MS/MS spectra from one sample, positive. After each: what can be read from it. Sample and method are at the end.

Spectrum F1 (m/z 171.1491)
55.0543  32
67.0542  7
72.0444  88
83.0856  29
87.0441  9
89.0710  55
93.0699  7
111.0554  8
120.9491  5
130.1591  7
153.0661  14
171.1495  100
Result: Likely formula C9H18N2O ([M+H]+, ion C9H19N2O+). Confidence 0.87. RT = 13.8 min Energy setting: 35.
Assigned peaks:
- 171.1495 precursor
- 93.0699 C7H9+ (loss of C2H10N2O)
- 89.0710 C3H9N2O+ (loss of C6H10)
- 83.0856 C6H11+ (loss of C3H8N2O)
- 72.0444 C3H6NO+ (loss of C6H13N)
- 67.0542 C5H7+
- 55.0543 C4H7+
Ranked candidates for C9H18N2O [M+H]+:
- 3-Cyclohexyl-1,1-dimethylurea, CN(C)C(=O)NC1CCCCC1: 0.15
- other: 0.85

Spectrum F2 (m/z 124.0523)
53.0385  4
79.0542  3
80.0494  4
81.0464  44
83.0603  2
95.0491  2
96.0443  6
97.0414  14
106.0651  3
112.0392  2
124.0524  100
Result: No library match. Candidate ion formulas, none certain: C3H11NO2P+ (47% of fragment height). Losses from the precursor: HCN to 97.0414, HNCO to 81.0464. Small ions: 96.0443 C5H6NO+, 80.0494 C5H6N+, 79.0542 C6H7+, 53.0385 C4H5+. The spectrum may be mixed. RT = 13.8 min Energy setting: 35.

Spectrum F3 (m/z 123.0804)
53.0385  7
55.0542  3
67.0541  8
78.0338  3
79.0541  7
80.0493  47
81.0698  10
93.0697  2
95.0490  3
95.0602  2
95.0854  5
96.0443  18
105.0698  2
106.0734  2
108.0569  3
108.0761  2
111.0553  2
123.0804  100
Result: Ion formula probably C8H11O+. The call may need more than this one scan. The spectrum may be mixed. RT = 13.7 min Energy setting: 35.

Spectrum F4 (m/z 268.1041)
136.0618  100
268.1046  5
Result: Ion formula probably C10H14N5O4+. Confidence 0.87. RT = 13.7 min Energy setting: 35.
Assigned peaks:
- 268.1046 precursor
- 136.0618 C5H6N5+
Ranked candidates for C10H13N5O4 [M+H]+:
- 2-(hydroxymethyl)-5-(2-imino-1H-purin-9-yl)oxolane-3,4-diol, N=c1nc2c(c[nH]1)ncn2C1OC(CO)C(O)C1O: 0.17
- Adenosine, Nc1ncnc2c1ncn2C1OC(CO)C(O)C1O: 0.08
- 2-(6-aminopurin-9-yl)-5-methoxyoxolane-3,4-diol, COC1OC(n2cnc3c(N)ncnc32)C(O)C1O: 0.08
- Nc1nncc2c1ncn2C1OC(CO)C(O)C1O: 0.05
- other: 0.62

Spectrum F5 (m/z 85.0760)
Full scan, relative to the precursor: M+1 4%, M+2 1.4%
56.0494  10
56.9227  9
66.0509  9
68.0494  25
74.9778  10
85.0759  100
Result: Likely formula C4H8N2 ([M+H]+, ion C4H9N2+). Confidence 0.77. RT = 13.7 min Energy setting: 35.
Assigned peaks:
- 85.0759 precursor
- 68.0494 C4H6N+ (loss of NH3)
- 56.0494 C3H6N+ (loss of CH3N)

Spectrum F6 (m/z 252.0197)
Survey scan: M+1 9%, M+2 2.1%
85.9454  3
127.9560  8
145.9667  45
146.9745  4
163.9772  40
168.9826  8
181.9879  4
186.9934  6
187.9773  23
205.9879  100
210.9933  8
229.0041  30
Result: Likely inorganic or metal-containing ion. Confidence 0.80. RT = 13.8 min Energy setting: 35.

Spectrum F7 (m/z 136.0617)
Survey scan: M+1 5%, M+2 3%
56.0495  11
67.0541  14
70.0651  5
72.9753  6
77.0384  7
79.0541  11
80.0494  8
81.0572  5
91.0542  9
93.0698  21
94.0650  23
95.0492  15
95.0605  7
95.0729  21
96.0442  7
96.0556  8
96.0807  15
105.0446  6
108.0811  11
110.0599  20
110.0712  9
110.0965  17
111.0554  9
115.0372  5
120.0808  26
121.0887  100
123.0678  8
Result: The ion is C5H6N5+. A better scan would help confirm this. Some main peaks are unassigned, so the spectrum may be mixed. RT = 13.8 min Energy setting: 35.

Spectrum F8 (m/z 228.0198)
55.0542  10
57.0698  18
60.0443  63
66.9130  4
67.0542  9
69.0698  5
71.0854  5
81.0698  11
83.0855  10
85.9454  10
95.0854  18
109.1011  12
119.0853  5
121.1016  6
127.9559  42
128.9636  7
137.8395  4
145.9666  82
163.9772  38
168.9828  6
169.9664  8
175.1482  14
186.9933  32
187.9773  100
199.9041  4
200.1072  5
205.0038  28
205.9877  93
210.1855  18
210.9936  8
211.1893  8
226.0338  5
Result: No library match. No formula scored well. The spectrum may be mixed. RT = 13.8 min Energy setting: 35.

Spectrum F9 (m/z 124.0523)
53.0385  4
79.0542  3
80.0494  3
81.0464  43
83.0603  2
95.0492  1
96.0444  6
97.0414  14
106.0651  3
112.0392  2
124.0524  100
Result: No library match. Candidate ion formulas, none certain: C3H11NO2P+ (45% of fragment height). Losses from the precursor: HCN to 97.0414, HNCO to 81.0464. Small ions: 96.0444 C5H6NO+, 80.0494 C5H6N+, 79.0542 C6H7+, 53.0385 C4H5+. The spectrum may be mixed. RT = 13.7 min Energy setting: 35.

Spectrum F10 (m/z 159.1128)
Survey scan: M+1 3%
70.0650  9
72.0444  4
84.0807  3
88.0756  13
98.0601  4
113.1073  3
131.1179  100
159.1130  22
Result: Likely 4-(2-hydroxyethyl)piperazine-1-carbaldehyde, O=CN1CCN(CCO)CC1 (C7H14N2O2, [M+H]+). Class: Diazinanes. Confidence 0.74. RT = 13.7 min Energy setting: 35.
Assigned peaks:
- 159.1130 precursor
- 131.1179 C6H15N2O+ (loss of CO)
- 98.0601 C5H8NO+ (loss of C2H7NO)
- 88.0756 C4H10NO+ (loss of C3H5NO)
- 70.0650 C4H8N+ (loss of C3H7NO2)
Ranked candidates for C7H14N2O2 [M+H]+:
- 4-(2-hydroxyethyl)piperazine-1-carbaldehyde, O=CN1CCN(CCO)CC1: 0.74
- 1-(2-hydroxyethyl)-3-methylpiperazin-2-one, CC1NCCN(CCO)C1=O: 0.03
- other: 0.23

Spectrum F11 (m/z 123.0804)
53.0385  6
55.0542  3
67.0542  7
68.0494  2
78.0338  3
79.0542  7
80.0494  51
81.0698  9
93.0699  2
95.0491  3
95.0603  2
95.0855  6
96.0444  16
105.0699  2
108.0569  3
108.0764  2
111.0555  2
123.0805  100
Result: Ion formula probably C8H11O+. The call may need more than this one scan. The spectrum may be mixed. RT = 13.8 min Energy setting: 35.

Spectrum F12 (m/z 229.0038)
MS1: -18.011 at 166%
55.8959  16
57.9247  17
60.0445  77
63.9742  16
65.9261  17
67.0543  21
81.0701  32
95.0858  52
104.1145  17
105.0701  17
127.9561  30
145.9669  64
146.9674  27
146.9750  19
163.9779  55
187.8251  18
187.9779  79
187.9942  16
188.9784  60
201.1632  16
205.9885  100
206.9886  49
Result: Likely inorganic or metal-containing ion. A better scan would help confirm this. Confidence 0.78. RT = 13.7 min Energy setting: 35.

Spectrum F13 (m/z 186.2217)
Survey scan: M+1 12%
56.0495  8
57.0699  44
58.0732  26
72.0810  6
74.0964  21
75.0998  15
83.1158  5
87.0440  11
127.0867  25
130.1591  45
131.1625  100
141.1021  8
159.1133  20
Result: The ion is C12H28N+. Some main peaks are unassigned, so the spectrum may be mixed. RT = 13.8 min Energy setting: 35.

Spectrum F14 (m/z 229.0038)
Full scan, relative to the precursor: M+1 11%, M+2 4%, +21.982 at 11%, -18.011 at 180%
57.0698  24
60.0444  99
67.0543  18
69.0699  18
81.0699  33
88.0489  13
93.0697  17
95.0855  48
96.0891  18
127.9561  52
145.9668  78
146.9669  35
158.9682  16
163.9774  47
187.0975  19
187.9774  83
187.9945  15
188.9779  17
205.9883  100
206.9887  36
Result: Likely inorganic or metal-containing ion. A better scan would help confirm this. Confidence 0.78. RT = 13.8 min Energy setting: 35.

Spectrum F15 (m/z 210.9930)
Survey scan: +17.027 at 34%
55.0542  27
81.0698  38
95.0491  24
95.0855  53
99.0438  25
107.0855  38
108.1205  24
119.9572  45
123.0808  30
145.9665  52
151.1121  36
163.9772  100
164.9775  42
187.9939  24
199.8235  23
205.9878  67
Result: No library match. No formula scored well. RT = 13.8 min Energy setting: 35.

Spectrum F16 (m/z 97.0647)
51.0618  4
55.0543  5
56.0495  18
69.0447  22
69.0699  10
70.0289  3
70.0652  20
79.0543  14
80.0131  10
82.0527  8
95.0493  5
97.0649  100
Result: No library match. No formula scored well. Losses from the precursor: H2O to 79.0543, CO to 69.0699. Small ions: 95.0493 C6H7O+, 79.0543 C6H7+, 69.0699 C5H9+, 69.0447 C3H5N2+, 56.0495 C3H6N+, 55.0543 C4H7+. The spectrum may be mixed. RT = 13.8 min Energy setting: 35.

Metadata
Organism: Homo sapiens
Acquired on: Thermo Orbitrap Fusion Lumos Tribrid
Clinical group: leukemia
Method: HILIC positive mode
Material: pre-infusion CD19 CAR-T cells
Sample: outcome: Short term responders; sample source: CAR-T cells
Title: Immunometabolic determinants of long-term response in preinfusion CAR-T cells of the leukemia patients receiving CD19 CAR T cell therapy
